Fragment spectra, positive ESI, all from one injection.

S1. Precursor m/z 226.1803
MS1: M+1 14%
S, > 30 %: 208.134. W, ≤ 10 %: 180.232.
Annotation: Tentative composition C13H24NO2+. Another ion of the same compound would help confirm this. Some main peaks are unassigned, so the spectrum may be mixed. tR 1895 s. CE 35.

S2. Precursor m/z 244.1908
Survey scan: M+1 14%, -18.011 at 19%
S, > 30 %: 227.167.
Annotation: Tentative composition C13H26NO3+. This scan alone may not settle the call. tR 1897 s. CE 35.

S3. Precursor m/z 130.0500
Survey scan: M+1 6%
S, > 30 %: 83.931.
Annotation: Tentative composition C5H8NO3+. This scan alone may not settle the call. Some main peaks are unassigned, so the spectrum may be mixed. tR 1897 s. CE 35.

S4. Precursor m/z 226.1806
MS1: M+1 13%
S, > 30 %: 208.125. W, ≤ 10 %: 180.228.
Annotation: Tentative composition C13H24NO2+. Another ion of the same compound would help confirm this. Some main peaks are unassigned, so the spectrum may be mixed. tR 1899 s. CE 35.

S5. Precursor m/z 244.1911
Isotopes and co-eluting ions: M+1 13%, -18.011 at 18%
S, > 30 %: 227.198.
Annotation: Tentative composition C13H26NO3+. This scan alone may not settle the call. Some main peaks are unassigned, so the spectrum may be mixed. tR 1899 s. CE 35.

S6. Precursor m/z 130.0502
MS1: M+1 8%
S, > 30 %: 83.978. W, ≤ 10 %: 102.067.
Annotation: Tentative composition C5H8NO3+. This scan alone may not settle the call. Some main peaks are unassigned, so the spectrum may be mixed. tR 1899 s. CE 35.

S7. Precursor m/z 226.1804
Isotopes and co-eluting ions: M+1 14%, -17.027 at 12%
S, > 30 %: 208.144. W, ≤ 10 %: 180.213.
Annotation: Tentative composition C13H24NO2+. Another ion of the same compound would help confirm this. (p = 0.80). tR 1901 s. CE 35.

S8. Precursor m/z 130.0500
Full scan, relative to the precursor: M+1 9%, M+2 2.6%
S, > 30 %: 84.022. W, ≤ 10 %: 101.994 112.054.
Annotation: Tentative composition C5H8NO3+. This scan alone may not settle the call. (p = 0.71). tR 1901 s. CE 35.

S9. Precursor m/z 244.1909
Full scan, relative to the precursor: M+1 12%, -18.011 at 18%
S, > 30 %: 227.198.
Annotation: Tentative composition C13H26NO3+. This scan alone may not settle the call. Some main peaks are unassigned, so the spectrum may be mixed. tR 1902 s. CE 35.

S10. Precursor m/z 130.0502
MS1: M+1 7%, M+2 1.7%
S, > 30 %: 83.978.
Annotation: Tentative composition C5H8NO3+. This scan alone may not settle the call. Some main peaks are unassigned, so the spectrum may be mixed. tR 1903 s. CE 35.

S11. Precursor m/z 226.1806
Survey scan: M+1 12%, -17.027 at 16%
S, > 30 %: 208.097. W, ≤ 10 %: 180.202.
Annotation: Tentative composition C13H24NO2+. Another ion of the same compound would help confirm this. Some main peaks are unassigned, so the spectrum may be mixed. tR 1903 s. CE 35.

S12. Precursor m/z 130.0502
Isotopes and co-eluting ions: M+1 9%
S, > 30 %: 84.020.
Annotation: The ion is C5H8NO3+. This scan alone may not settle the call. (p = 0.91). tR 1905 s. CE 35.

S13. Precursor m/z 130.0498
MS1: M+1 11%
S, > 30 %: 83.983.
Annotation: The ion is C5H8NO3+. This scan alone may not settle the call. (p = 0.91). tR 1908 s. CE 35.

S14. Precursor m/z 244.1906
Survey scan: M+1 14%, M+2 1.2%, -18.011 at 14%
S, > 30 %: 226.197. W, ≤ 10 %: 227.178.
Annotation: Tentative composition C13H26NO3+. This scan alone may not settle the call. Some main peaks are unassigned, so the spectrum may be mixed. tR 1910 s. CE 35.

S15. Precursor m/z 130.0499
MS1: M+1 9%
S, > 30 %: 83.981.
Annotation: The ion is C5H8NO3+. This scan alone may not settle the call. Some main peaks are unassigned, so the spectrum may be mixed. tR 1910 s. CE 35.

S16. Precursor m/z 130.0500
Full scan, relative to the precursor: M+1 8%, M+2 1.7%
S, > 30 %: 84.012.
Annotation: The ion is C5H8NO3+. This scan alone may not settle the call. Some main peaks are unassigned, so the spectrum may be mixed. tR 1913 s. CE 35.

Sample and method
Listed for the study as a whole: Physcomitrium patens, blank sample
MS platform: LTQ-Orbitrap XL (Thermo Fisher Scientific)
Sample metadata: treatment: 18O treatment; organism: Physcomitrium patens; strain: Gransden; tissue: gametophore
Project: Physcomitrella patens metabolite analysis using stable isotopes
